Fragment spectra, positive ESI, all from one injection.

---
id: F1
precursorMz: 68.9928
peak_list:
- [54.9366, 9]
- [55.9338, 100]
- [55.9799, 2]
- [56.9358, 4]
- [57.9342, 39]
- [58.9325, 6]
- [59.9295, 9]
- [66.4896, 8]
Reads as inorganic or metal-containing ion. Observed at 1646 s.

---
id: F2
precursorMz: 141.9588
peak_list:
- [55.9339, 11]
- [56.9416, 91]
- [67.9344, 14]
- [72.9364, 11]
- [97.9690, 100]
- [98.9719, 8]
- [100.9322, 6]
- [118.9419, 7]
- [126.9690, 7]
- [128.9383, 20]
Reads as inorganic or metal-containing ion. Observed at 1647 s.

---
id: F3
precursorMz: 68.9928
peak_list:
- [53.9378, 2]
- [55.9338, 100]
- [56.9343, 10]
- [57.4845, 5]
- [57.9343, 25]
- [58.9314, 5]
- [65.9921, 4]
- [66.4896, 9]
Reads as inorganic or metal-containing ion. Observed at 1647 s.

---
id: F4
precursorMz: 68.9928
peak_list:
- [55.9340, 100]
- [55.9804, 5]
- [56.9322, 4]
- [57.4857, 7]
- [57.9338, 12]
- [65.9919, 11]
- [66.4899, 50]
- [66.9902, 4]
Reads as inorganic or metal-containing ion. Observed at 1648 s.

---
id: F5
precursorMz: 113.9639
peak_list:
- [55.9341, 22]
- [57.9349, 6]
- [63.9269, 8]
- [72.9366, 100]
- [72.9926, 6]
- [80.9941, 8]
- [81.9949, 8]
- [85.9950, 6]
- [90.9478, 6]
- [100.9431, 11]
Reads as inorganic or metal-containing ion. Observed at 1648 s.

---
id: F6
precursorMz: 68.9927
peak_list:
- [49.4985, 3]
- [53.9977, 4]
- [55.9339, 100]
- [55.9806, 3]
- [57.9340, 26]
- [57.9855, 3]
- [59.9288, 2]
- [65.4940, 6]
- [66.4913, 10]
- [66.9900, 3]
Reads as inorganic or metal-containing ion. Observed at 1648 s.

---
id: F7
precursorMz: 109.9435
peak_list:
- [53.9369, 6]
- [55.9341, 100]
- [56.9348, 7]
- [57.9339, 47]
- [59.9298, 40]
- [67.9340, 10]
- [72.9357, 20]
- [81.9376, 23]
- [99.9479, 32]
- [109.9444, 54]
Reads as inorganic or metal-containing ion. Observed at 1649 s.

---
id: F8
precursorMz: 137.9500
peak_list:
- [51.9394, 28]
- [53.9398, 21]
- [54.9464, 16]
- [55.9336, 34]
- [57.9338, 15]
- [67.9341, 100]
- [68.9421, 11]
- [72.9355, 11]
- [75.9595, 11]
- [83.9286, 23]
Reads as inorganic or metal-containing ion. Observed at 1650 s.

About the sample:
Sample origin: Pseudomonas aeruginosa
Instrument: timsTOF Pro
Extract: methanol
Material: bacterial cell pellet
Time: grown to OD600 about 2
Strain: isolate ESP058
Medium: LB medium
Method: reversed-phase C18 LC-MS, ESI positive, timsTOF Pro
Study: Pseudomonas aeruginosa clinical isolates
